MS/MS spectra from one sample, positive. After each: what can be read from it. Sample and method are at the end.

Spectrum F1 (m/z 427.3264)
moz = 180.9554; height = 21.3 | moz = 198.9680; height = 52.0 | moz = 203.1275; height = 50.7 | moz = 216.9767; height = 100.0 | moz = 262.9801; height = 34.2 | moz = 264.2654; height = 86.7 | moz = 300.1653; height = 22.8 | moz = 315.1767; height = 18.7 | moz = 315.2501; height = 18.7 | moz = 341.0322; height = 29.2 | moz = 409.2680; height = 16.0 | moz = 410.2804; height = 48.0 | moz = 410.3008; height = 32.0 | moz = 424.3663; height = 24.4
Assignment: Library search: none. No formula scored well. Mass differences fit NH3 to 410.3008. Retention time: 8.4 min.

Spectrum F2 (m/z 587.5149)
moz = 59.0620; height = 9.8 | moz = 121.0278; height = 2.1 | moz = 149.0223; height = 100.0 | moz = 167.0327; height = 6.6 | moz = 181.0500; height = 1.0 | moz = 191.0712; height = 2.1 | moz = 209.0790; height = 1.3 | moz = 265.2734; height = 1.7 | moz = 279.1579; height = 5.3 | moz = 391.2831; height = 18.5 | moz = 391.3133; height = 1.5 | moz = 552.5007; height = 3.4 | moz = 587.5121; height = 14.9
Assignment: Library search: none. Tentative formulas, best first: C35H72O4P+ (score 0.12, explains 69%). Retention time: 8.5 min.

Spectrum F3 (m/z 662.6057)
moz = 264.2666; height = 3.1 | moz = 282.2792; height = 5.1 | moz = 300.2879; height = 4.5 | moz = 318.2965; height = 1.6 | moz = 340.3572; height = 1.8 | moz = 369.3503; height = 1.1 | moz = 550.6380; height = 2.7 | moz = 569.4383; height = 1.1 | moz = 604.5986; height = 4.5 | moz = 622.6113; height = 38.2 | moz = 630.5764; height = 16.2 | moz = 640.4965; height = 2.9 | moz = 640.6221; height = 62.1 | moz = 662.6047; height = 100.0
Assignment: Composition C40H81NNaO4+; not identified further. Another ion of the same compound would help confirm this. Retention time: 8.3 min.

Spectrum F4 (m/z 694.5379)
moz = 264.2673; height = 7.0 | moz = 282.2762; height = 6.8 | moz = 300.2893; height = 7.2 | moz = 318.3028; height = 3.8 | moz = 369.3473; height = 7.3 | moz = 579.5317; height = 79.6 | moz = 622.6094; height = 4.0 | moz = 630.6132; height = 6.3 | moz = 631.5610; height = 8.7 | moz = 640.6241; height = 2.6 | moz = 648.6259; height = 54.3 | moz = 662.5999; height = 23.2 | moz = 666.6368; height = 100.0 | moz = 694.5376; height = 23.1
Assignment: Composition C37H77NO8P+; not identified further. This scan alone may not settle the call. Much of the strong signal is not assigned to this ion. Retention time: 8.3 min.

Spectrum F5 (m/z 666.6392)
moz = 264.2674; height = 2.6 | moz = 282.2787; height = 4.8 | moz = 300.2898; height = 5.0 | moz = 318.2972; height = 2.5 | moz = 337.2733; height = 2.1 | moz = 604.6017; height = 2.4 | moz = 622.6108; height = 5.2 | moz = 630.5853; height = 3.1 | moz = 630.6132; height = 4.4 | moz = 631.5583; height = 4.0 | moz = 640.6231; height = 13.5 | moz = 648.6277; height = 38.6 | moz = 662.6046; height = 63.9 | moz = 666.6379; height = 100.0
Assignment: Composition C42H84NO4+; not identified further. Retention time: 8.3 min.

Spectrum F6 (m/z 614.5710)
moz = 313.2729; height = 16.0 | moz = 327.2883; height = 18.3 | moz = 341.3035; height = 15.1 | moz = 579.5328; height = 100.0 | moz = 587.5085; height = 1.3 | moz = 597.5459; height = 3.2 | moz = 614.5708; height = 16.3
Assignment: Ion formula probably C37H76NO5+. Retention time: 8.5 min.
Annotated peaks: 313.2729: C19H37O3+; 327.2883: C20H39O3+; 341.3035: C21H41O3+; 579.5328: C37H71O4+ (H2O + NH3 lost); 614.5708: C37H76NO5+ precursor

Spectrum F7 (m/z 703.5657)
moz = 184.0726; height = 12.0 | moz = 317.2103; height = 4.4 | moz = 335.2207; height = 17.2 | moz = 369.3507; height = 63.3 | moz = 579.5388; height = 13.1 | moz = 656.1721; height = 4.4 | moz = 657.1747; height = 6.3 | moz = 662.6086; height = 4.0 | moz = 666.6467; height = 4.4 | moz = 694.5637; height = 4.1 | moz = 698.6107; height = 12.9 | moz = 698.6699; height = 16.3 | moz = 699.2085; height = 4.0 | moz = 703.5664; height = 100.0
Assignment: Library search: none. Tentative formulas, best first: C47H75O4+ (score 0.14, explains 46%). Retention time: 8.3 min.

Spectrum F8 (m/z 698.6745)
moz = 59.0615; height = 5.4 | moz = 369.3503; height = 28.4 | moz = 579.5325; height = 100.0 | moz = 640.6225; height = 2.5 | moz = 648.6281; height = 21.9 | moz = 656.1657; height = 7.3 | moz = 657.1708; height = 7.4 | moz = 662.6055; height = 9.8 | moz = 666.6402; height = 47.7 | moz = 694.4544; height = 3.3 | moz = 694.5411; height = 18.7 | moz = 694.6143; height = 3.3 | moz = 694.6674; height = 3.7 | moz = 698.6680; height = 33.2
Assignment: Likely inorganic or metal-containing ion. Retention time: 8.3 min.

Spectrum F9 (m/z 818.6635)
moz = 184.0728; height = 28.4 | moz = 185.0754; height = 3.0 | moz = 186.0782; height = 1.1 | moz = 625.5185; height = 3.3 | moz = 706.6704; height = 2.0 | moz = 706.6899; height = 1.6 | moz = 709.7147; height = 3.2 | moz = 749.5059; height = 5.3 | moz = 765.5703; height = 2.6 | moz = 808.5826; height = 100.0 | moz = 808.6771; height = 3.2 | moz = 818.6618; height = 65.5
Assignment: Ion formula probably C46H93NO8P+. Retention time: 8.5 min.

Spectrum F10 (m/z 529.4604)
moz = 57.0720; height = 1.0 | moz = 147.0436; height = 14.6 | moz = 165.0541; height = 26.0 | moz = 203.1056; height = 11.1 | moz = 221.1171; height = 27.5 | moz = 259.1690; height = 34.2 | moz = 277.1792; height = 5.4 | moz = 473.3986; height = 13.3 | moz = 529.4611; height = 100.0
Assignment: Tentatively CCCCCCCCCCCCCCCCCCOC(=O)C=Cc1cc(C(C)(C)C)c(O)c(C(C)(C)C)c1 or a related isomer (C35H60O3, [M+H]+). Retention time: 8.4 min.
Annotated peaks: 147.0436: C9H7O2+; 165.0541: C9H9O3+; 203.1056: C13H15O2+; 221.1171: C13H17O3+; 259.1690: C17H23O2+; 277.1792: C17H25O3+; 473.3986: C31H53O3+ (C4H8 lost); 529.4611: C35H61O3+ precursor
Candidates for C35H60O3 [M+H]+, with the chance of each: CCCCCCCCCCCCCCCCCCOC(=O)C=Cc1cc(C(C)(C)C)c(O)c(C(C)(C)C)c1, p=0.67; other, p=0.33

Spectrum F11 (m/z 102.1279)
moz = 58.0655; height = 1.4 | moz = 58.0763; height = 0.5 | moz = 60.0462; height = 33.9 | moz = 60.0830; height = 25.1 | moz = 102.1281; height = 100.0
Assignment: Ion formula probably C6H16N+. Retention time: 8.5 min.

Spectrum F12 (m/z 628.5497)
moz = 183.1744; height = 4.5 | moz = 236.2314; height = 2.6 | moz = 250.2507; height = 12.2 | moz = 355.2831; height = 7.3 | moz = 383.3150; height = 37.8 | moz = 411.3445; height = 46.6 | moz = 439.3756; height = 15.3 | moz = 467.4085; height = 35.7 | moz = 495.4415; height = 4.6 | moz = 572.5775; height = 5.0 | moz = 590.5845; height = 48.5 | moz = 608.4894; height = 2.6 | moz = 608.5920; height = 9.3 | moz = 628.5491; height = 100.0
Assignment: Ion formula probably C37H74NO6+. The call may need more than this one scan. Retention time: 8.3 min.
Annotated peaks: 183.1744: C12H23O+; 250.2507: C17H32N+; 355.2831: C21H39O4+; 383.3150: C23H43O4+; 411.3445: C25H47O4+; 439.3756: C27H51O4+ (C10H23NO2 lost); 467.4085: C29H55O4+ (C8H19NO2 lost); 495.4415: C31H59O4+ (C6H15NO2 lost); 628.5491: C37H74NO6+ precursor

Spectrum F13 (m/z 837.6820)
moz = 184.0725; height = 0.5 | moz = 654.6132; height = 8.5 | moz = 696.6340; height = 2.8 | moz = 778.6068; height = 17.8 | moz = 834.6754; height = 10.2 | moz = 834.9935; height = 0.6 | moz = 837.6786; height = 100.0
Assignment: Likely formula C47H95N2O6P ([M+Na]+, ion C47H95N2NaO6P+). Retention time: 8.4 min.
Annotated peaks: 778.6068: C44H86NNaO6P+ (C3H9N lost); 837.6786: C47H95N2NaO6P+ precursor

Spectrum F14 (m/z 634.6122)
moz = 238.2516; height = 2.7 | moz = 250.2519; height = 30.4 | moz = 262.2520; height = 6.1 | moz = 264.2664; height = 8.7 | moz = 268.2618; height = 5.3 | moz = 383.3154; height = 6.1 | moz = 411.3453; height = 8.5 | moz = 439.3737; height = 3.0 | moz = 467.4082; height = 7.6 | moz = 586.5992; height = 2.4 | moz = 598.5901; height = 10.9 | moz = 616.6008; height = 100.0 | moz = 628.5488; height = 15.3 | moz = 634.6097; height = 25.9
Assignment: Likely formula C41H79NO3 ([M+H]+, ion C41H80NO3+). Likely class: Sphingolipids. Retention time: 8.3 min.
Annotated peaks: 250.2519: C17H32N+; 262.2520: C18H32N+; 264.2664: C18H34N+; 268.2618: C17H34NO+; 598.5901: C41H76NO+ (2 H2O lost); 616.6008: C41H78NO2+ (H2O lost); 634.6097: C41H80NO3+ precursor

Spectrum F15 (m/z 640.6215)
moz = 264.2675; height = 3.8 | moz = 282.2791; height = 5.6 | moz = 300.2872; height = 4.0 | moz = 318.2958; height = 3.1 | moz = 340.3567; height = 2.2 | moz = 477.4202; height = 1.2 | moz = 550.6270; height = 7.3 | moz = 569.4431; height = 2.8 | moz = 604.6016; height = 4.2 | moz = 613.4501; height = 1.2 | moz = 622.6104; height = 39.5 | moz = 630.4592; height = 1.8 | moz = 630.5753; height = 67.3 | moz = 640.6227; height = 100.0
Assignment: Composition C40H82NO4+; not identified further. Retention time: 8.3 min.

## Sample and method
Run details: run type: pooled QC
Project: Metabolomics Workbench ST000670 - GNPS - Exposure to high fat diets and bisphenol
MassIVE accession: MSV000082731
